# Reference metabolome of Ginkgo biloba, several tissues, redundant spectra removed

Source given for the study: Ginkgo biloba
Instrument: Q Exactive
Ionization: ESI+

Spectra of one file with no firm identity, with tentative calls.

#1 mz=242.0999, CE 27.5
57.036 <2>
84.913 <2>
96.112 <2>
110.061 <3> (C6H8NO+ (C3H9NaO4 lost))
112.037 <7> (C3H7NNaO2+ (C6H10O3 lost))
153.052 <9> (C6H10NaO3+ (C3H7NO2 lost))
201.853 <2>
224.091 <6>
242.100 <100> (precursor)
Likely pantothenic acid, CC(C)(CO)C(O)C(=O)NCCC(=O)O (C9H17NO5, [M+Na]+).
Structure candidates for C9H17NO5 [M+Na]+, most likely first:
- pantothenic acid, CC(C)(CO)C(O)C(=O)NCCC(=O)O: 81%
- none of these: 19%

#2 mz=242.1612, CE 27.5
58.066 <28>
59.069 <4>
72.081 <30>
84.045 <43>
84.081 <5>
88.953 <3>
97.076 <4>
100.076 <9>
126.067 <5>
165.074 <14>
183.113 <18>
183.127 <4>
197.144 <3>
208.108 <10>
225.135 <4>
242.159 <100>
By mass alone: 126.067 C5H8N3O+, 97.076 C5H9N2+.

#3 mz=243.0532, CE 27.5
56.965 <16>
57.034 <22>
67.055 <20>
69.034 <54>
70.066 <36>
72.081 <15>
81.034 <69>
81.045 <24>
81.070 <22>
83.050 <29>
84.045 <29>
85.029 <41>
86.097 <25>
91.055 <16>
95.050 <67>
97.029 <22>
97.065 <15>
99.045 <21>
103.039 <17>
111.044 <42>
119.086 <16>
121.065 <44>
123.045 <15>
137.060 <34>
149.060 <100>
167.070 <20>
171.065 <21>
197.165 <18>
By mass alone: 167.070 C9H11O3+, 123.045 C7H7O2+, 121.065 C8H9O+, 111.044 C6H7O2+, 103.039 C4H7O3+, 99.045 C5H7O2+, 97.065 C6H9O+, 97.029 C5H5O2+, 95.050 C6H7O+, 91.055 C7H7+, 85.029 C4H5O2+, 84.045 C4H6NO+, 83.050 C5H7O+, 81.070 C6H9+, 81.045 C4H5N2+, 81.034 C5H5O+. Commonly read as 91.055 (benzyl or tropylium), 84.045 (glutamate or glutamine fragment), though other structures fit. Tentative formulas, best first: C10H12ClN2O3+ 0.26.

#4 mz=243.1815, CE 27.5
60.056 <30>
69.071 <34> (C5H9+ (C6H14N4O2 lost))
70.066 <100> (C4H8N+ (C7H15N3O2 lost))
71.050 <4> (C4H7O+ (C7H16N4O lost))
72.082 <6> (C4H10N+ (C7H13N3O2 lost))
103.040 <4>
112.087 <5> (C5H10N3+ (C6H13NO2 lost))
115.087 <5> (C5H11N2O+ (C6H12N2O lost))
116.071 <33> (C5H10NO2+ (C6H13N3 lost))
128.119 <5> (C6H14N3+ (C5H9NO2 lost))
130.098 <10> (C5H12N3O+ (C6H11NO lost))
158.093 <13> (C6H12N3O2+ (C5H11N lost))
175.119 <12> (C6H15N4O2+ (C5H8 lost))
198.160 <8> (C10H20N3O+ (CH3NO lost))
243.181 <80> (precursor)
[M+H]+ of C11H22N4O2; best candidate, uncertain: CC(C)=CCN=C(N)NCCCC(N)C(=O)O. Likely class: Carboxylic acids and derivatives.
Structure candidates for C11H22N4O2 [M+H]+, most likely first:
- CC(C)=CCN=C(N)NCCCC(N)C(=O)O: 66%
- none of these: 34%

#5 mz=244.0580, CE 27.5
70.066 <8> (C4H8N+ (C4H2N2O6 lost))
112.051 <100> (C4H6N3O+ (C4H4O5 lost))
Ion formula probably C8H10N3O6+.

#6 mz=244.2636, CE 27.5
56.966 <5>
57.071 <31> (C4H9+ (C11H25NO lost))
58.066 <9> (C3H8N+ (C12H26O lost))
62.061 <26> (C2H8NO+ (C13H26 lost))
67.055 <4> (C5H7+ (C10H27NO lost))
71.086 <13> (C5H11+ (C10H23NO lost))
76.077 <5> (C3H10NO+ (C12H24 lost))
80.050 <3>
81.035 <3>
81.071 <4> (C6H9+ (C9H25NO lost))
85.102 <4> (C6H13+ (C9H21NO lost))
112.051 <5>
113.035 <8>
142.032 <12>
170.027 <6>
192.821 <4>
241.780 <4>
244.263 <100> (precursor)
Likely formula C15H33NO ([M+H]+, ion C15H34NO+).
Structure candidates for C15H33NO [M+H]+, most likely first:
- 2-(tridecan-2-ylamino)ethanol, CCCCCCCCCCCC(C)NCCO: 13%
- laurixamine, CCCCCCCCCCCCOCCCN: 8%
- none of these: 79%

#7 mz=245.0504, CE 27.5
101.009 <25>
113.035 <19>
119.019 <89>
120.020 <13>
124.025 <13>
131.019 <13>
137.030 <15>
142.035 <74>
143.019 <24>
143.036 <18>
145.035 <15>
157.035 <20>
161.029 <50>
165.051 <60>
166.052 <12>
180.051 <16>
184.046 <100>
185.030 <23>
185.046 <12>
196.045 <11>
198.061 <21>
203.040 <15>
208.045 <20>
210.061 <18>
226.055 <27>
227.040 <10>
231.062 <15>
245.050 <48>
Mass differences fit C2H2O to 203.040, C2H4O2 to 185.030. By mass alone: 113.035 C4H5N2O2+.

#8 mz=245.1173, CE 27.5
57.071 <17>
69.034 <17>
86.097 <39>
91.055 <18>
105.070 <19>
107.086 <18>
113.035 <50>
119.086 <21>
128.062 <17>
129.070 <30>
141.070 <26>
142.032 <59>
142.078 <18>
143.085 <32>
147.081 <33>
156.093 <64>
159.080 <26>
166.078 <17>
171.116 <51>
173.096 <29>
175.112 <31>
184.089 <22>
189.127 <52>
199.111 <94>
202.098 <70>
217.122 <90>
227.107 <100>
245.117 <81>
Mass differences fit H2O to 227.107, CO to 217.122, CH2O2 to 199.111, C2H2O3 to 171.116. By mass alone: 159.080 C11H11O+, 143.085 C11H11+, 141.070 C11H9+, 129.070 C10H9+, 119.086 C9H11+, 107.086 C8H11+, 105.070 C8H9+, 91.055 C7H7+, 86.097 C5H12N+. Commonly read as 91.055 (benzyl or tropylium), 86.097 (leucine or isoleucine immonium), though other structures fit.

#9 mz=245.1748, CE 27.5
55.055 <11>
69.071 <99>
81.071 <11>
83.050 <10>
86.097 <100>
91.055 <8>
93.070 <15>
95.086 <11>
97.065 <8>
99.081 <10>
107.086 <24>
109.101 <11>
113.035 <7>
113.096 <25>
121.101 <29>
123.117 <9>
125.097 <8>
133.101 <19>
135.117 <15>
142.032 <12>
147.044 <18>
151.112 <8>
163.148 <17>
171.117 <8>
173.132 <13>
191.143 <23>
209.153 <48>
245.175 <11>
Mass differences fit 2 H2O to 209.153, 3 H2O to 191.143. By mass alone: 125.097 C8H13O+, 123.117 C9H15+, 113.096 C7H13O+, 109.101 C8H13+, 99.081 C6H11O+, 97.065 C6H9O+, 95.086 C7H11+, 86.097 C5H12N+, 83.050 C5H7O+. Commonly read as 86.097 (leucine or isoleucine immonium), though other structures fit.

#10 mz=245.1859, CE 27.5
69.071 <9> (C5H9+ (C7H16N2O3 lost))
86.097 <100> (C5H12N+ (C7H13NO3 lost))
113.035 <7> (C4H5N2O2+ (C8H20O lost))
142.032 <7>
245.187 <6> (precursor)
Likely H-Leu-Ile-OH, CCC(C)C(NC(=O)C(N)CC(C)C)C(=O)O or a close isomer (C12H24N2O3, [M+H]+). Likely class: Carboxylic acids and derivatives.
Structure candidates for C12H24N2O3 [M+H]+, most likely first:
- H-Leu-Ile-OH, CCC(C)C(NC(=O)C(N)CC(C)C)C(=O)O: 10%
- Leucylleucine, CC(C)CC(N)C(=O)NC(CC(C)C)C(=O)O: 5%
- H-Ile-Leu-OH, CCC(C)C(N)C(=O)NC(CC(C)C)C(=O)O: 5%
- Isoleucylisoleucine, CCC(C)C(N)C(=O)NC(C(=O)O)C(C)CC: 4%
- none of these: 76%

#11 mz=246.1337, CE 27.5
55.055 <18> (C4H7+ (C7H13NO5 lost))
56.966 <66>
57.034 <24> (C3H5O+ (C8H15NO4 lost))
69.034 <35> (C4H5O+ (C7H15NO4 lost))
69.071 <29> (C5H9+ (C6H11NO5 lost))
70.066 <15> (C4H8N+ (C7H12O5 lost))
71.086 <55> (C5H11+ (C6H9NO5 lost))
72.081 <25> (C4H10N+ (C7H10O5 lost))
81.034 <18> (C5H5O+ (C6H15NO4 lost))
84.045 <38> (C4H6NO+ (C7H14O4 lost))
84.081 <79> (C5H10N+ (C6H10O5 lost))
85.029 <22> (C4H5O2+ (C7H15NO3 lost))
86.097 <16> (C5H12N+ (C6H8O5 lost))
93.071 <22> (C7H9+ (C4H11NO5 lost))
96.045 <38> (C5H6NO+ (C6H14O4 lost))
110.024 <19> (C5H4NO2+ (C6H16O3 lost))
110.061 <16> (C6H8NO+ (C5H12O4 lost))
112.040 <15> (C5H6NO2+ (C6H14O3 lost))
114.055 <17> (C5H8NO2+ (C6H12O3 lost))
128.035 <29> (C5H6NO3+ (C6H14O2 lost))
139.075 <25> (C8H11O2+ (C3H9NO3 lost))
140.035 <62>
158.045 <40> (C6H8NO4+ (C5H12O lost))
180.101 <23> (C10H14NO2+ (CH6O3 lost))
184.133 <36> (C10H18NO2+ (CH2O3 lost))
210.113 <18> (C11H16NO3+ (2 H2O lost))
228.123 <100> (C11H18NO4+ (H2O lost))
246.134 <54> (precursor)
Ion formula probably C11H20NO5+.

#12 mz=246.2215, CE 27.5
56.965 <9>
57.071 <7> (C4H9+ (C13H19N lost))
70.066 <8> (C4H8N+ (C13H20 lost))
71.086 <4> (C5H11+ (C12H17N lost))
88.076 <11>
102.092 <4>
106.087 <5>
118.065 <17> (C8H8N+ (C9H20 lost))
132.080 <5> (C9H10N+ (C8H18 lost))
146.097 <6> (C10H12N+ (C7H16 lost))
176.143 <86> (C12H18N+ (C5H10 lost))
228.232 <4>
246.222 <100> (precursor)
Likely formula C17H27N ([M+H]+, ion C17H28N+).

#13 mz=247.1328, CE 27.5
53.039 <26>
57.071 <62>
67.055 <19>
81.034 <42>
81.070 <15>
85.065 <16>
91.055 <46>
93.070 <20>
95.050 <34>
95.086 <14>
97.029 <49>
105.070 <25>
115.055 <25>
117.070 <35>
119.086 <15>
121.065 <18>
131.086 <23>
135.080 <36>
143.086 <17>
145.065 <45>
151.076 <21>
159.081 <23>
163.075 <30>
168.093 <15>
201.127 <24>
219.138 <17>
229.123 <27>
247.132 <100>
Mass differences fit H2O to 229.123, CO to 219.138, CH2O2 to 201.127. By mass alone: 151.076 C9H11O2+, 143.086 C11H11+, 135.080 C9H11O+, 131.086 C10H11+, 121.065 C8H9O+, 119.086 C9H11+, 117.070 C9H9+, 115.055 C9H7+, 105.070 C8H9+, 97.029 C5H5O2+, 95.050 C6H7O+, 93.070 C7H9+, 91.055 C7H7+, 85.065 C5H9O+, 81.070 C6H9+, 81.034 C5H5O+. Commonly read as 91.055 (benzyl or tropylium), though other structures fit.

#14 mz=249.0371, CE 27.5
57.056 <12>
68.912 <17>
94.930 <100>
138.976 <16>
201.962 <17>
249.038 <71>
Reads as inorganic or metal-containing ion.

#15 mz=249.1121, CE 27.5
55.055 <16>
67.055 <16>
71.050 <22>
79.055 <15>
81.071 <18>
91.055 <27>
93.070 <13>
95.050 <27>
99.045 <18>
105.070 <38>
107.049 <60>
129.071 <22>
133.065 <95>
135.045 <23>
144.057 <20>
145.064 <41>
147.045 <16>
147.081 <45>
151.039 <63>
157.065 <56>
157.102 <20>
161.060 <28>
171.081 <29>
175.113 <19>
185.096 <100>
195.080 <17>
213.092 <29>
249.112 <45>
Mass differences fit 2 H2O to 213.092, 3 H2O to 195.080, CH2O2 + H2O to 185.096, C2H2O3 to 175.113. By mass alone: 157.102 C12H13+, 145.064 C10H9O+, 129.071 C10H9+, 107.049 C7H7O+, 105.070 C8H9+, 93.070 C7H9+.

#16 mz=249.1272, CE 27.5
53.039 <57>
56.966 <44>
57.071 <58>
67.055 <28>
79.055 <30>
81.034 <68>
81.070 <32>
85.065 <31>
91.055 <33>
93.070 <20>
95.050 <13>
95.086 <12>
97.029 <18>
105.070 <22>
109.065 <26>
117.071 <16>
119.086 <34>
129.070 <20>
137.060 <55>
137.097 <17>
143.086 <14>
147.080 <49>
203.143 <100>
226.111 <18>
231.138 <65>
By mass alone: 143.086 C11H11+, 129.070 C10H9+, 119.086 C9H11+, 109.065 C7H9O+, 105.070 C8H9+, 95.086 C7H11+, 93.070 C7H9+, 91.055 C7H7+, 85.065 C5H9O+, 81.070 C6H9+, 81.034 C5H5O+, 79.055 C6H7+. Commonly read as 91.055 (benzyl or tropylium), though other structures fit.

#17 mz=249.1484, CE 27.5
53.039 <14> (C4H5+ (C11H16O3 lost))
57.071 <54> (C4H9+ (C11H12O3 lost))
59.050 <9> (C3H7O+ (C12H14O2 lost))
67.055 <13> (C5H7+ (C10H14O3 lost))
79.055 <13> (C6H7+ (C9H14O3 lost))
81.034 <14> (C5H5O+ (C10H16O2 lost))
81.070 <20> (C6H9+ (C9H12O3 lost))
83.050 <10> (C5H7O+ (C10H14O2 lost))
85.065 <23> (C5H9O+ (C10H12O2 lost))
91.055 <25> (C7H7+ (C8H14O3 lost))
95.049 <10> (C6H7O+ (C9H14O2 lost))
95.086 <13> (C7H11+ (C8H10O3 lost))
105.070 <27> (C8H9+ (C7H12O3 lost))
107.086 <9> (C8H11+ (C7H10O3 lost))
109.065 <28> (C7H9O+ (C8H12O2 lost))
117.070 <9> (C9H9+ (C6H12O3 lost))
119.086 <30> (C9H11+ (C6H10O3 lost))
128.062 <10> (C10H8+•)
129.070 <9> (C10H9+ (C5H12O3 lost))
133.065 <7> (C9H9O+ (C6H12O2 lost))
137.096 <11> (C9H13O+ (C6H8O2 lost))
143.086 <21> (C11H11+ (C4H10O3 lost))
145.101 <7> (C11H13+ (C4H8O3 lost))
147.080 <40> (C10H11O+ (C5H10O2 lost))
161.096 <9> (C11H13O+ (C4H8O2 lost))
203.143 <100> (C14H19O+ (CH2O2 lost))
231.137 <40> (C15H19O2+ (H2O lost))
249.148 <56> (precursor)
Likely formula C15H20O3 ([M+H]+, ion C15H21O3+).

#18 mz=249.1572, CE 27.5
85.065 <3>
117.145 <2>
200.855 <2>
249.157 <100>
Ion formula probably C12H22N2NaO2+.

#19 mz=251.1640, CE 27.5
56.965 <8>
57.071 <16> (C4H9+ (C11H14O3 lost))
67.055 <55> (C5H7+ (C10H16O3 lost))
71.050 <15> (C4H7O+ (C11H16O2 lost))
79.055 <15> (C6H7+ (C9H16O3 lost))
81.071 <83> (C6H9+ (C9H14O3 lost))
91.055 <25> (C7H7+ (C8H16O3 lost))
93.070 <22> (C7H9+ (C8H14O3 lost))
95.050 <24> (C6H7O+ (C9H16O2 lost))
95.086 <58> (C7H11+ (C8H12O3 lost))
98.985 <12>
105.034 <10> (C7H5O+ (C8H18O2 lost))
105.070 <26> (C8H9+ (C7H14O3 lost))
109.065 <16> (C7H9O+ (C8H14O2 lost))
109.102 <9> (C8H13+ (C7H10O3 lost))
119.086 <11> (C9H11+ (C6H12O3 lost))
131.086 <7> (C10H11+ (C5H12O3 lost))
133.065 <7> (C9H9O+ (C6H14O2 lost))
133.102 <15> (C10H13+ (C5H10O3 lost))
137.096 <65> (C9H13O+ (C6H10O2 lost))
149.097 <7> (C10H13O+ (C5H10O2 lost))
151.075 <42> (C9H11O2+ (C6H12O lost))
153.091 <7> (C9H13O2+ (C6H10O lost))
161.096 <22> (C11H13O+ (C4H10O2 lost))
165.091 <25> (C10H13O2+ (C5H10O lost))
215.143 <18> (C15H19O+ (2 H2O lost))
233.153 <100> (C15H21O2+ (H2O lost))
251.164 <35> (precursor)
Likely formula C15H22O3 ([M+H]+, ion C15H23O3+).
